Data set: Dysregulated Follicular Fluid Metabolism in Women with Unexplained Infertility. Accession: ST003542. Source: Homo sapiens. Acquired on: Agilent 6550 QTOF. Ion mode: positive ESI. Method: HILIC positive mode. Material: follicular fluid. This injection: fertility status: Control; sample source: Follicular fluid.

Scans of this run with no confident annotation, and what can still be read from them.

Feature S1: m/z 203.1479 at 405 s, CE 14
100.0744 / 1.00 C5H10NO+
101.0780 / 0.17
102.0901 / 0.06 C5H12NO+
103.0193 / 0.20
115.0486 / 0.05 C4H7N2O2+
116.0696 / 0.30 C5H10NO2+
126.0893 / 0.14 C7H12NO+
131.0158 / 0.16
132.0751 / 0.04 C4H10N3O2+
133.0949 / 0.09 C5H13N2O2+
140.1180 / 0.05
158.0607 / 0.05
158.0910 / 0.06 C6H12N3O2+
158.1257 / 0.11
159.0440 / 0.18
172.1045 / 0.07
Call: Ion formula probably C8H19N4O2+. Class: Carboxylic acids and derivatives. This scan alone may not settle the call.
Candidates for C8H18N4O2 [M+H]+, with the chance of each: 0.17 Symmetric dimethylarginine, CN=C(NC)NCCCC(N)C(=O)O | 0.03 CCNC(N)=NCCCC(N)C(=O)O | 0.80 none of these

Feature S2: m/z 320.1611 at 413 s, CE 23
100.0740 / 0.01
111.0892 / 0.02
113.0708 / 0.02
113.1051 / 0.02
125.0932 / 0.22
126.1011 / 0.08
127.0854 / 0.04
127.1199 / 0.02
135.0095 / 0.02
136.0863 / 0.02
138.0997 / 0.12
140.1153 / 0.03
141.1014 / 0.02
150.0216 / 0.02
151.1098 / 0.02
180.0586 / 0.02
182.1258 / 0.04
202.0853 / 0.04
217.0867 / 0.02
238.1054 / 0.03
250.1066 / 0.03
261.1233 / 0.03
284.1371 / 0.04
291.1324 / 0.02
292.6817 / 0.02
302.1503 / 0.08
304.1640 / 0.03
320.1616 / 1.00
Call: Precursor loses H2O to 302.1503. Fragments with one fitting formula: 151.1098 C10H15O+, 127.0854 C6H11N2O+, 126.1011 C6H12N3+.

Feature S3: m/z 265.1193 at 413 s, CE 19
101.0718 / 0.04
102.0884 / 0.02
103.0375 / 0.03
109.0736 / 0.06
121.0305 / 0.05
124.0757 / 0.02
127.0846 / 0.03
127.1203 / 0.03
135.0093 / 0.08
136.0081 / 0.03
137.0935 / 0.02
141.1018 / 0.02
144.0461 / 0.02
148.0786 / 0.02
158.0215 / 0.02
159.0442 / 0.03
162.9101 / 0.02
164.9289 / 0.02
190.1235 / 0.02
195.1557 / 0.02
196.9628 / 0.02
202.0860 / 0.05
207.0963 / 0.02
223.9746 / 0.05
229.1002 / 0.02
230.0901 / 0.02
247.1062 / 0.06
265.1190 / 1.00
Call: Ion formula probably C10H21N2O4S+. Another ion of the same compound would help confirm this.

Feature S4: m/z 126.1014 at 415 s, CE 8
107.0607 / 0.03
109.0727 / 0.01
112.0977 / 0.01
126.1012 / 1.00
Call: Ion formula probably C6H12N3+.

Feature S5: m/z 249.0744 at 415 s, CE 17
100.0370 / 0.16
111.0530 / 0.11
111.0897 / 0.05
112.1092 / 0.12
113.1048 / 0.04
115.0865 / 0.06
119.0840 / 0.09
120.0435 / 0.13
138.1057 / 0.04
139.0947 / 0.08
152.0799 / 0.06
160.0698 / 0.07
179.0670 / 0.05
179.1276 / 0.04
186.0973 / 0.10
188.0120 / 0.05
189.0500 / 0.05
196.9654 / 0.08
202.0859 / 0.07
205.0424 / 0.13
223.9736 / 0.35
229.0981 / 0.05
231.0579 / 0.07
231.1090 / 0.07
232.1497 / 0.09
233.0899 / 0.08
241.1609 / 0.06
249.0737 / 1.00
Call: Fragments with one fitting formula: 152.0799 C7H10N3O+, 119.0840 C9H11+.

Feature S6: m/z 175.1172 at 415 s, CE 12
112.0748 / 0.19
112.0836 / 0.10
114.0529 / 0.05 C5H8NO2+
115.0184 / 0.08
115.0558 / 0.09
115.0863 / 0.04 C5H11N2O+
116.0691 / 1.00 C5H10NO2+
116.1042 / 0.04
117.0749 / 0.06
130.0958 / 0.41 C5H12N3O+
147.0429 / 0.11
156.1100 / 0.06
157.1076 / 0.08 C6H13N4O+
158.0914 / 0.34 C6H12N3O2+
158.1166 / 0.08
159.0434 / 0.17
159.0694 / 0.05
159.0955 / 0.05
175.1166 / 0.96 precursor
Call: [M+H]+ of C6H14N4O2, probably Arginine, NC(N)=NCCCC(N)C(=O)O. Class: Carboxylic acids and derivatives. This scan alone may not settle the call.
Candidates for C6H14N4O2 [M+H]+, with the chance of each: 0.78 Arginine, NC(N)=NCCCC(N)C(=O)O | 0.22 none of these

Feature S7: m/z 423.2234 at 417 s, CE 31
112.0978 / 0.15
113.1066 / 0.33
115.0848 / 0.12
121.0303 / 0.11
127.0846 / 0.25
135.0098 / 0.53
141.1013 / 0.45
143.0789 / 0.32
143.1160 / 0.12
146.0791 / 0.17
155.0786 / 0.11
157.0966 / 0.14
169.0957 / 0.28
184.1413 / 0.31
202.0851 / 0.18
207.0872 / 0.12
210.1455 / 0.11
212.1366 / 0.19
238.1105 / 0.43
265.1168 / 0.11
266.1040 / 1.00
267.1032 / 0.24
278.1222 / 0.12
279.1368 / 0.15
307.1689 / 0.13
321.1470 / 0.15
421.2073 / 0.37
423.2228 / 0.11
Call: Fragments with one fitting formula: 169.0957 C8H13N2O2+, 143.1160 C7H15N2O+, 141.1013 C7H13N2O+, 113.1066 C6H13N2+.

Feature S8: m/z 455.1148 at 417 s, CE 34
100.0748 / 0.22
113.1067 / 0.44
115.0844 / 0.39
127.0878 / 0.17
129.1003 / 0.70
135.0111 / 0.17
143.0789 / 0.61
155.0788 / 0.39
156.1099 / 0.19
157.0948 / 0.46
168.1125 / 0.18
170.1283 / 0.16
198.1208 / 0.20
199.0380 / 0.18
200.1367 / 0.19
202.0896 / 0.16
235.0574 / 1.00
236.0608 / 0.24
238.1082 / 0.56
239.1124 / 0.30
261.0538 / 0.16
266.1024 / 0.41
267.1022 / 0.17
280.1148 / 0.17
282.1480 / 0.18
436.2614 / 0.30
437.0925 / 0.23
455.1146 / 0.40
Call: Fragments with one fitting formula: 100.0748 C5H10NO+.

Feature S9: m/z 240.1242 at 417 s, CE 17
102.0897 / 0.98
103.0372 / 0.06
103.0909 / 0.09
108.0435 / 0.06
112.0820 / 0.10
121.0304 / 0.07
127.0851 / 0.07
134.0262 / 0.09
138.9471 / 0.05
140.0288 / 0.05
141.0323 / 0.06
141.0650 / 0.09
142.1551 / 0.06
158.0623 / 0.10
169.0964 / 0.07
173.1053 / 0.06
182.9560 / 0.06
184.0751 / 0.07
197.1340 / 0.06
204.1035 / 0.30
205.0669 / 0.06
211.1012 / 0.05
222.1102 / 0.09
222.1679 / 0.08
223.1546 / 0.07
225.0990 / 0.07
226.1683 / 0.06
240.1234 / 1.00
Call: Precursor loses 2 H2O to 204.1035. Fragments with one fitting formula: 173.1053 C11H13N2+.

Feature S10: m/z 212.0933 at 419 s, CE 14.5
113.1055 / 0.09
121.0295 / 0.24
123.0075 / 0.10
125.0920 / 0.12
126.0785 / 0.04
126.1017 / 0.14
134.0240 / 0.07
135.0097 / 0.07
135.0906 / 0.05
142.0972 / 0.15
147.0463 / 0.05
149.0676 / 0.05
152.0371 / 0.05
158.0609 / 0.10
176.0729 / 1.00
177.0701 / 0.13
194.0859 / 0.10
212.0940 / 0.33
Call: Precursor loses 2 H2O to 176.0729, C3H9NO2 to 121.0295. Fragments with one fitting formula: 126.1017 C6H12N3+. Formula candidates: C7H18NO4S+ (8% of fragment height).

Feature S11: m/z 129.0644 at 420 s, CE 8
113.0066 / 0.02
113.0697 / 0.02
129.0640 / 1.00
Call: Ion formula probably C5H9N2O2+. This scan alone may not settle the call.

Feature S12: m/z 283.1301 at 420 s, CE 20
100.0747 / 0.26 C5H10NO+
101.0691 / 0.45 C4H9N2O+
102.0538 / 0.39 C4H8NO2+
113.1043 / 0.14
117.1011 / 0.30 C5H13N2O+
121.0303 / 0.35 C4H9O2S+
127.0852 / 0.31 C6H11N2O+
128.0691 / 0.11 C6H10NO2+
134.0240 / 0.11
135.0106 / 0.26 C4H7O3S+
143.1154 / 0.20 C7H15N2O+
145.0953 / 0.29 C6H13N2O2+
146.0778 / 0.13
147.0430 / 0.11 C9H7O2+
147.1106 / 0.14 C6H15N2O2+
155.0794 / 0.12 C7H11N2O2+
158.0598 / 0.20
168.1110 / 0.13
176.0711 / 0.70
202.0868 / 0.29 C9H16NO2S+
212.0929 / 0.19 C7H18NO4S+
219.1145 / 0.21 C9H19N2O2S+
229.0982 / 0.14 C10H17N2O2S+
247.1094 / 1.00 C10H19N2O3S+
248.0925 / 0.12 C10H18NO4S+
265.1165 / 0.23
266.1031 / 0.37 C10H20NO5S+
283.1308 / 0.49 precursor
Call: Ion C10H23N2O5S+, likely [M+H]+ of C10H22N2O5S; structure open.

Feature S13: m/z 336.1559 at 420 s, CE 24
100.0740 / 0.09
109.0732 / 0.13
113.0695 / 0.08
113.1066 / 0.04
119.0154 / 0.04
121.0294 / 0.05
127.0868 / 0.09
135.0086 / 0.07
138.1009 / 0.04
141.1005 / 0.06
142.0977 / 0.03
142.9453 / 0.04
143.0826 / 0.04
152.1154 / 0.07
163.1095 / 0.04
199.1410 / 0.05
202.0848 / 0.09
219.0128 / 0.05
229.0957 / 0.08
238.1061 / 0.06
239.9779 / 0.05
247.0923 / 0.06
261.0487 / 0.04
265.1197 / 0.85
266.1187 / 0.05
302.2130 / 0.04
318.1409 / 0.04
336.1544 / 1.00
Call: Fragments with one fitting formula: 141.1005 C7H13N2O+, 113.0695 C5H9N2O+.

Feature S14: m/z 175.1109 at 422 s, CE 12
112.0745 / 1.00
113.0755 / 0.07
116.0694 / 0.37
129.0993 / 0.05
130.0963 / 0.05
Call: Not annotated.

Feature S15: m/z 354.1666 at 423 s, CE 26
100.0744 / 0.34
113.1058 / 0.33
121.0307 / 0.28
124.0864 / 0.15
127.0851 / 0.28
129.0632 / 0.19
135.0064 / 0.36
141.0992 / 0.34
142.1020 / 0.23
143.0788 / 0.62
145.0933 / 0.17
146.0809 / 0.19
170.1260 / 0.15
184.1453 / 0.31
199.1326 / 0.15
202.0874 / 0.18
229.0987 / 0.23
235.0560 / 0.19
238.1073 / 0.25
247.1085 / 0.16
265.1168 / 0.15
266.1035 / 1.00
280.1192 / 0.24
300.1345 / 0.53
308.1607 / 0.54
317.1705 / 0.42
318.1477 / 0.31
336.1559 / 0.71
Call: Precursor loses H2O to 336.1559, CH2O2 to 308.1607, 3 H2O to 300.1345. Fragments with one fitting formula: 127.0851 C6H11N2O+, 113.1058 C6H13N2+, 100.0744 C5H10NO+.

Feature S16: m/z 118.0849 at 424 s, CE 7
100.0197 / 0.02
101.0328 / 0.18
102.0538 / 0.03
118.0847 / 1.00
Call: Composition C5H12NO2+; not identified further. This scan alone may not settle the call.

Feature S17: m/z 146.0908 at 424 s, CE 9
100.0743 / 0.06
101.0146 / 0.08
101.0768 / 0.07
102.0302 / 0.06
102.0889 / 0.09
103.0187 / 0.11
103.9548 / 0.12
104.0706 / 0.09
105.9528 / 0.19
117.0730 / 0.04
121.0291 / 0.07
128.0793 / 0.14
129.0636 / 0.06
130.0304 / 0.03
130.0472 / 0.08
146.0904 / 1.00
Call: Composition C5H12N3O2+; not identified further. This scan alone may not settle the call.

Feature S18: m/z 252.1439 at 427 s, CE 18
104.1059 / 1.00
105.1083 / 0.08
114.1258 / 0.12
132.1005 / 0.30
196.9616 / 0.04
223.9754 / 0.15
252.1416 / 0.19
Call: Fragments with one fitting formula: 132.1005 C6H14NO2+, 104.1059 C5H14NO+.

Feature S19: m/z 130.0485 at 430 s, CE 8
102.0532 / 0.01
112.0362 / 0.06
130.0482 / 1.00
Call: Ion formula probably C5H8NO3+. This scan alone may not settle the call.
